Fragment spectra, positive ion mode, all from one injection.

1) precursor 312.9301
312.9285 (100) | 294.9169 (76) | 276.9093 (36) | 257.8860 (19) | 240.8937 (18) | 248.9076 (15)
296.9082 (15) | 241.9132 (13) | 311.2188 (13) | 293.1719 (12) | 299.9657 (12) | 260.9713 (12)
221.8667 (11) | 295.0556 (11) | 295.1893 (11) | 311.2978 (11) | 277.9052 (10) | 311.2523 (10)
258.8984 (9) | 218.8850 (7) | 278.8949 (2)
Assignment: Likely inorganic or metal-containing ion. This scan alone may not settle the call. Estimated probability 0.77. Eluted at 1.6 min.

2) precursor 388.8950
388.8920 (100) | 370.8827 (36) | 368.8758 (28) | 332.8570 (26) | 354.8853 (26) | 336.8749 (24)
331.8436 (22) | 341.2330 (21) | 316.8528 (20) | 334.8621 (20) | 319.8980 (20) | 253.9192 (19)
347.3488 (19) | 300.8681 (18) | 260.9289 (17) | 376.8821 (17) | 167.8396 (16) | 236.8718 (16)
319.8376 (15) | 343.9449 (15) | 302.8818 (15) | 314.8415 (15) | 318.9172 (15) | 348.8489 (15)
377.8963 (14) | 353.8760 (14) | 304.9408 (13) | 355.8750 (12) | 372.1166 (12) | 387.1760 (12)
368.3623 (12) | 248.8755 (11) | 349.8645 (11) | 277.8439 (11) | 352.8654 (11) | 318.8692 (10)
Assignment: Mass differences fit H2O to 370.8827, 3 H2O to 334.8621. No formula scored well. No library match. Eluted at 1.6 min.

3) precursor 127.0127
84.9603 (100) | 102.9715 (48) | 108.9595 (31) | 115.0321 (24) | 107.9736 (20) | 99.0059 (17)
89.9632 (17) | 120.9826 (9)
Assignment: Likely inorganic or metal-containing ion. Estimated probability 0.80. Eluted at 1.6 min.

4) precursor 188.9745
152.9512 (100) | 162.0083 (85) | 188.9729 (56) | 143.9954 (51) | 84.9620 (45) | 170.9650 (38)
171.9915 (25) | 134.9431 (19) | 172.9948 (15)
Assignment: Likely inorganic or metal-containing ion. Estimated probability 0.80. Eluted at 1.6 min.

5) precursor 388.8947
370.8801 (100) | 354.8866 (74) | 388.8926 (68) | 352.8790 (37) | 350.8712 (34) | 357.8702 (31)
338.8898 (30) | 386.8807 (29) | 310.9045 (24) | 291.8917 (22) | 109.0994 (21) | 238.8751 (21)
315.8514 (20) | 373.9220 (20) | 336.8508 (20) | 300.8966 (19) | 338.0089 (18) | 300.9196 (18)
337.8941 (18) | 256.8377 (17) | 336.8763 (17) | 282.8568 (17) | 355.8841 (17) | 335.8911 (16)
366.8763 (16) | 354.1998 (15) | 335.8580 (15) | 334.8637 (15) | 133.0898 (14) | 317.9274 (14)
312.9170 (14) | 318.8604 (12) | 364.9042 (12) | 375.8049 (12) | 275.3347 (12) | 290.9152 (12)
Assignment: Mass differences fit 3 H2O to 334.8637, H3PO4 to 290.9152. No formula scored well. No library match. Eluted at 1.6 min.

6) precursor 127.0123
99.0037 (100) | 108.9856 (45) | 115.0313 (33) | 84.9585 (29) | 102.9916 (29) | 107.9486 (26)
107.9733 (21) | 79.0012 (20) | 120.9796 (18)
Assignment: Likely inorganic or metal-containing ion. This scan alone may not settle the call. Estimated probability 0.76. Eluted at 1.6 min.

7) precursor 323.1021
277.0960 (100) [C17H13N2O2+ loss of CH2O2] | 251.0816 (24) [C15H11N2O2+ loss of C3H4O2] | 207.0550 (23) [C13H7N2O+] | 295.1035 (20) | 145.0230 (17) [C4H5N2O4+] | 233.0654 (16)
189.0421 (14) | 280.9230 (13) | 251.9719 (11) | 291.9267 (11) | 305.8991 (10) | 224.9298 (10)
290.8913 (9) | 163.0441 (9) | 243.8470 (8) | 279.0941 (7) | 270.9171 (7) | 317.2003 (7)
294.9260 (7) | 296.1193 (7) | 191.0487 (6) | 245.0292 (5) | 295.0652 (4) | 278.0589 (3)
306.9070 (2)
Assignment: Ion formula probably C18H15N2O4+. This scan alone may not settle the call. Estimated probability 0.71. Eluted at 1.7 min.
Ranked candidates for C18H14N2O4 [M+H]+: CC(C(=O)O)N1C(=O)c2ccccc2N2C(=O)c3ccccc3C21 (in silico): 0.12 | none of these: 0.88

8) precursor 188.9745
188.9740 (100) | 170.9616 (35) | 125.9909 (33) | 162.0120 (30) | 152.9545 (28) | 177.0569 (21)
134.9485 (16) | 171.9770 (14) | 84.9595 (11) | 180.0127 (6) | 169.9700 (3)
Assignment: Likely inorganic or metal-containing ion. This scan alone may not settle the call. Estimated probability 0.78. Eluted at 1.7 min.

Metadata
Species: Homo sapiens
MS platform: maXis
Extract: ethanol-water 1:1
Material: facial skin swab
Method: C18 reverse phase, ESI positive, maXis
Clinical group: healthy
Data set: Shiseido skin samples
Keywords: skin, beauty products
